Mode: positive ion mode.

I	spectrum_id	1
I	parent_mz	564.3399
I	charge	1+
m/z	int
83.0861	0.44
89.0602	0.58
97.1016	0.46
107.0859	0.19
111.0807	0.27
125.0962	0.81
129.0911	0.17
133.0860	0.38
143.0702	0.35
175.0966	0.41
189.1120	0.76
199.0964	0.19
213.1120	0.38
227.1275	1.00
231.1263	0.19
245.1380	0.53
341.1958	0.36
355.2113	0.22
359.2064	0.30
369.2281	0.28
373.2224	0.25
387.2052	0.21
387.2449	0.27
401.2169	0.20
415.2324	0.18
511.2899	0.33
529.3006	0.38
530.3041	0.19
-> Best ion formula, uncertain: C27H50NO11+. RT 4.5 min.

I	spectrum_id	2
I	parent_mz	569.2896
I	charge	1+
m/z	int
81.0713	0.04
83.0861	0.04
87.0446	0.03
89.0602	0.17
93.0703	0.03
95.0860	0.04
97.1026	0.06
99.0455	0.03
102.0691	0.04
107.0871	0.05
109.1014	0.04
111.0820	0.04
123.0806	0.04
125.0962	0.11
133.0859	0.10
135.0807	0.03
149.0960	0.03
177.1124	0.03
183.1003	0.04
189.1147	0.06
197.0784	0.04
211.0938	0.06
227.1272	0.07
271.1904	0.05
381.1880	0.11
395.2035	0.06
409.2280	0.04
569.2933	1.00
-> By mass alone: 109.1014 C8H13+, 95.0860 C7H11+, 93.0703 C7H9+, 89.0602 C4H9O2+, 87.0446 C4H7O2+, 83.0861 C6H11+. RT 4.5 min.

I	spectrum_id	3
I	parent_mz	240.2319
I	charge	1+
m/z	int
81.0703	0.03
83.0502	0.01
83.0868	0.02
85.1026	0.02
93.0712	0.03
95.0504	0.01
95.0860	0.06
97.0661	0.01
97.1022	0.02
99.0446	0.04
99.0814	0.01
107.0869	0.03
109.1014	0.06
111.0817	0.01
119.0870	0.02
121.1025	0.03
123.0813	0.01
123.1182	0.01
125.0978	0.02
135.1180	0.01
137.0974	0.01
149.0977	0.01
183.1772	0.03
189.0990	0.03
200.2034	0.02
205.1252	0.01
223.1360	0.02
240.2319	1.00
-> Best ion formula, uncertain: C15H30NO+. RT 4.5 min.

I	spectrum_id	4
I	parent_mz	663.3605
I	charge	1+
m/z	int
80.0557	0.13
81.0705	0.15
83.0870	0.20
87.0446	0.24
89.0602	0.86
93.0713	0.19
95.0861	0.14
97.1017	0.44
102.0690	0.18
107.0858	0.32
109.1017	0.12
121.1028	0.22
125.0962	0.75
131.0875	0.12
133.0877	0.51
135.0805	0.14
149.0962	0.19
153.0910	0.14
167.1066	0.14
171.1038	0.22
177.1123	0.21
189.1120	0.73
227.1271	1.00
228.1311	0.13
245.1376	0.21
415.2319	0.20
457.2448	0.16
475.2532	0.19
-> Best ion formula, uncertain: C32H55O14+. This scan alone may not settle the call. Confidence 0.71. RT 4.5 min.

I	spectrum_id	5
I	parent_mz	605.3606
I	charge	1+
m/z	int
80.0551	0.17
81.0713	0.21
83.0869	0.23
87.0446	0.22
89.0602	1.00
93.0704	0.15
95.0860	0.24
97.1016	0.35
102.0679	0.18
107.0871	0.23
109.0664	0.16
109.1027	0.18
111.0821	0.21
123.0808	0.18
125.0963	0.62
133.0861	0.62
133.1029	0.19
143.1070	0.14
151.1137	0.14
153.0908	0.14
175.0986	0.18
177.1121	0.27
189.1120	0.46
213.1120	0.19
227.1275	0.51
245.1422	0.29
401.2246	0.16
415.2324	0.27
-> Best ion formula, uncertain: C29H53N2O11+. This ion alone may not settle the call. Confidence 0.66. RT 4.5 min.

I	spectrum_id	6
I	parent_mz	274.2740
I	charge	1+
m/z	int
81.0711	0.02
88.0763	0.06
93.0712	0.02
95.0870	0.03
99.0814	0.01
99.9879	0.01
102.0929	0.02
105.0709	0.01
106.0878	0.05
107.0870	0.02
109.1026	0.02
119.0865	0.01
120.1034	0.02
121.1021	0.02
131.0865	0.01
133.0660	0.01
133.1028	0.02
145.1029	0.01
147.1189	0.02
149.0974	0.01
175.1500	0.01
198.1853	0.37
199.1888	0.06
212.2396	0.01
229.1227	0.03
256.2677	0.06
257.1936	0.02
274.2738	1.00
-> Best ion formula, uncertain: C16H36NO2+. This scan alone may not settle the call. RT 4.5 min.

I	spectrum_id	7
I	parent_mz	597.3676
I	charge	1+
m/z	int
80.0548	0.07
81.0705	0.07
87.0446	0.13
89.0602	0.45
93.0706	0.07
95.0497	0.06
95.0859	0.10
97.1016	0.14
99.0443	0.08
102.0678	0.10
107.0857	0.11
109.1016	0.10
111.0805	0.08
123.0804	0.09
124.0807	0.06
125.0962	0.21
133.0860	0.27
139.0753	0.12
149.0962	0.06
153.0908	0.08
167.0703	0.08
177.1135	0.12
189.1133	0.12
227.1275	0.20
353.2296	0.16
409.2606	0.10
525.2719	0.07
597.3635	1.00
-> By mass alone: 109.1016 C8H13+, 107.0857 C8H11+, 97.1016 C7H13+, 95.0859 C7H11+, 93.0706 C7H9+, 89.0602 C4H9O2+, 87.0446 C4H7O2+, 81.0705 C6H9+. RT 4.5 min.

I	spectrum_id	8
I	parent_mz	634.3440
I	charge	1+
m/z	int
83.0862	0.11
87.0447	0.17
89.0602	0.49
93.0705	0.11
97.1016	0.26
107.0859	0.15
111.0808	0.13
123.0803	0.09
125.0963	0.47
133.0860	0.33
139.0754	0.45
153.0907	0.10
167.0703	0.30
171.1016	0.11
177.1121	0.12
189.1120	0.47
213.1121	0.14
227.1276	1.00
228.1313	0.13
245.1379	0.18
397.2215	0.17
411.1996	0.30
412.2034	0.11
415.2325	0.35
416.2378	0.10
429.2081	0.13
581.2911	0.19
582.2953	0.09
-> Best ion formula, uncertain: C30H52NO13+. Confidence 0.69. RT 4.5 min.

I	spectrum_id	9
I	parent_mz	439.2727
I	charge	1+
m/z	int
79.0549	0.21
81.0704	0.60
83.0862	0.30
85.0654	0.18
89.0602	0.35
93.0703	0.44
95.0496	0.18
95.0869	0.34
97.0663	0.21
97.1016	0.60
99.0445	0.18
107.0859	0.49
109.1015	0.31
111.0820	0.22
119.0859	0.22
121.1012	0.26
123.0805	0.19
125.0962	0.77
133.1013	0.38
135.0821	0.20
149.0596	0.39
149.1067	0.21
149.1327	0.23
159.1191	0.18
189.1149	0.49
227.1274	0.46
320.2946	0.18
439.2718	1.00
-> By mass alone: 121.1012 C9H13+, 109.1015 C8H13+, 107.0859 C8H11+, 97.1016 C7H13+, 93.0703 C7H9+, 89.0602 C4H9O2+, 83.0862 C6H11+, 81.0704 C6H9+. RT 4.5 min.

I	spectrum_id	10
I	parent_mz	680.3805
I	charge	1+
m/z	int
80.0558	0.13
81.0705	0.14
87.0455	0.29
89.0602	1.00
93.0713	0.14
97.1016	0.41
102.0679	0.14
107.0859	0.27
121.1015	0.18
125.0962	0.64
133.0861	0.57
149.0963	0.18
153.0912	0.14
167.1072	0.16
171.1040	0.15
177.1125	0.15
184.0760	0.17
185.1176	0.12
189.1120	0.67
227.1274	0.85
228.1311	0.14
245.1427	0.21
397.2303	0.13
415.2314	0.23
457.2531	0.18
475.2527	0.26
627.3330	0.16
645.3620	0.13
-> Best ion formula, uncertain: C32H58NO14+. Confidence 0.81. RT 4.5 min.

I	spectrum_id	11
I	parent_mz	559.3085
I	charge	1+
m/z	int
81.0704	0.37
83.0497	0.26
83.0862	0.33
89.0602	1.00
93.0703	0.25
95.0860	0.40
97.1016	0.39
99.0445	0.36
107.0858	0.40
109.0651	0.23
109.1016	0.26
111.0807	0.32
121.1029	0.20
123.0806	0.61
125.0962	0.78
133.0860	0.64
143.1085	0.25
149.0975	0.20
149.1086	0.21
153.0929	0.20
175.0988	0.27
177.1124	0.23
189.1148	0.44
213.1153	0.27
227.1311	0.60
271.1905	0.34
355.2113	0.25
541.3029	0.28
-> By mass alone: 109.1016 C8H13+, 107.0858 C8H11+, 99.0445 C5H7O2+, 97.1016 C7H13+, 95.0860 C7H11+, 89.0602 C4H9O2+, 83.0862 C6H11+, 81.0704 C6H9+. RT 4.5 min.

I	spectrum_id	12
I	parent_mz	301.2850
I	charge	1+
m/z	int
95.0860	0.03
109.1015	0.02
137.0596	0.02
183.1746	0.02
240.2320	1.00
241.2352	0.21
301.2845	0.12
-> Likely lauramidopropyl dimethylamine oxide, CCCCCCCCCCCC(=O)NCCC[N+](C)(C)[O-] or a close isomer (C17H36N2O2, [M+H]+). Confidence 0.76. RT 4.5 min.
Possible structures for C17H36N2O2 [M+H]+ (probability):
lauramidopropyl dimethylamine oxide, CCCCCCCCCCCC(=O)NCCC[N+](C)(C)[O-] (0.76)
not listed (0.24)

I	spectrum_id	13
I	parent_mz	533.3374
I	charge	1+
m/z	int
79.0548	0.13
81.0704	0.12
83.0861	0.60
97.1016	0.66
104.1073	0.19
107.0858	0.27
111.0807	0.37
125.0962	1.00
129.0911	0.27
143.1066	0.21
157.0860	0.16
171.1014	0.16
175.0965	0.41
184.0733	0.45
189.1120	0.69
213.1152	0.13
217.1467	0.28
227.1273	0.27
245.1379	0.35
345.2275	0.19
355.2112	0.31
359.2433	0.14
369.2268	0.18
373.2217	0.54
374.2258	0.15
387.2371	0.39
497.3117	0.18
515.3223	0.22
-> By mass alone: 107.0858 C8H11+, 104.1073 C5H14NO+, 97.1016 C7H13+, 83.0861 C6H11+, 81.0704 C6H9+, 79.0548 C6H7+. RT 4.5 min.

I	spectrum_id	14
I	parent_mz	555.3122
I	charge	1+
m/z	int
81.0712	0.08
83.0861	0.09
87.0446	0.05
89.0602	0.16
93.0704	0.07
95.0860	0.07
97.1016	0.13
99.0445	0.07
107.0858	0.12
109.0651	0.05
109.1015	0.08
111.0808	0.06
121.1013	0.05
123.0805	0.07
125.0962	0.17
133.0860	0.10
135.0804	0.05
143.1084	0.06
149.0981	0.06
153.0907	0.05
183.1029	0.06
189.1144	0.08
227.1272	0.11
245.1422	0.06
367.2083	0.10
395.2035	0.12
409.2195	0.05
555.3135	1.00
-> Best ion formula, uncertain: C27H48NaO10+. RT 4.5 min.

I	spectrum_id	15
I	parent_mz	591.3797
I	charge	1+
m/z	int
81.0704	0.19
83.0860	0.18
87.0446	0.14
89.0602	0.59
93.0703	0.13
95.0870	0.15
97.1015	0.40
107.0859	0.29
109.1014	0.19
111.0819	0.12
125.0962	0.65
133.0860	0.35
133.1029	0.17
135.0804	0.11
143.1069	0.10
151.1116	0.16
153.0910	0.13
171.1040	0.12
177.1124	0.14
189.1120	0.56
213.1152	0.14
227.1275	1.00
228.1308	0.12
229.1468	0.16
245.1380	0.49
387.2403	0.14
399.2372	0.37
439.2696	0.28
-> By mass alone: 109.1014 C8H13+, 107.0859 C8H11+, 97.1015 C7H13+, 93.0703 C7H9+, 89.0602 C4H9O2+, 87.0446 C4H7O2+, 83.0860 C6H11+, 81.0704 C6H9+. RT 4.5 min.

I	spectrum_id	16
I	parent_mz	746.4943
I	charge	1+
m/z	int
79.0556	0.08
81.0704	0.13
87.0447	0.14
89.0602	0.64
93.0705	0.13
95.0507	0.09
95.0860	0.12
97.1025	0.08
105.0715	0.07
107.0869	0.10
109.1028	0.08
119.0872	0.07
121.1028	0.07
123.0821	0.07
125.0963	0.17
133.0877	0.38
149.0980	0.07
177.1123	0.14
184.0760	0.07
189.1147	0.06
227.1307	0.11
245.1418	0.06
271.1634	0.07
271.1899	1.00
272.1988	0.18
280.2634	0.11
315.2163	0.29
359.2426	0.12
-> By mass alone: 95.0860 C7H11+, 93.0705 C7H9+, 89.0602 C4H9O2+, 87.0447 C4H7O2+, 81.0704 C6H9+. RT 4.5 min.

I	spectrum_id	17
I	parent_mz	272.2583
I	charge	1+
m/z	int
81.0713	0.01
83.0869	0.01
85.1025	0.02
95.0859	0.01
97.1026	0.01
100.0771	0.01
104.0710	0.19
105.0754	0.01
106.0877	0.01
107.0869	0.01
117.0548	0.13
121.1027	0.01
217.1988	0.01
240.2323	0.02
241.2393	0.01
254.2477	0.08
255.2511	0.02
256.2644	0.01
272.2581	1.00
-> C16H34NO2+; most likely C16H33NO2 as [M+H]+. No structure assigned. This scan alone may not settle the call. Confidence 0.87. RT 4.5 min.

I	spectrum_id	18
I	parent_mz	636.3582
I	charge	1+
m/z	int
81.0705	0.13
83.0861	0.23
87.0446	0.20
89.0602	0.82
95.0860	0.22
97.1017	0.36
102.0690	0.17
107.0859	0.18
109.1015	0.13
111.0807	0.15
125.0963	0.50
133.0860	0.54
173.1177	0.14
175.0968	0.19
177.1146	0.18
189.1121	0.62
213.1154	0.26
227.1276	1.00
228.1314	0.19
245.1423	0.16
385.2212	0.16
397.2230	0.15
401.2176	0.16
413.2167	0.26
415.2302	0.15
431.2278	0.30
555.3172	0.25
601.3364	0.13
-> Best ion formula, uncertain: C30H54NO13+. Confidence 0.90. RT 4.5 min.

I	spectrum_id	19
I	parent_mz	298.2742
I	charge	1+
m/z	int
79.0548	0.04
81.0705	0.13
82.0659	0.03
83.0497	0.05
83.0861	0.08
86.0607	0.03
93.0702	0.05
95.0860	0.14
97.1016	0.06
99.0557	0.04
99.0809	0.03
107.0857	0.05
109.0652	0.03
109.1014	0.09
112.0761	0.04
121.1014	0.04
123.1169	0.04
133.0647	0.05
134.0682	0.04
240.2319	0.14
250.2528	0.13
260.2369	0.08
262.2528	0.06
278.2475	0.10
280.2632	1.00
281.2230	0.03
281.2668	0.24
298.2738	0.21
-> Composition C18H36NO2+; not identified further. This scan alone may not settle the call. Confidence 0.97. RT 4.6 min.

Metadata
Listed for the study as a whole: Homo sapiens, environmental samples
Instrument: Orbitrap (Q-Exactive)
Study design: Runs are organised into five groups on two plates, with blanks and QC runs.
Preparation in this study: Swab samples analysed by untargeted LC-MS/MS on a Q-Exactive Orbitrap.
Sample metadata: material: swab
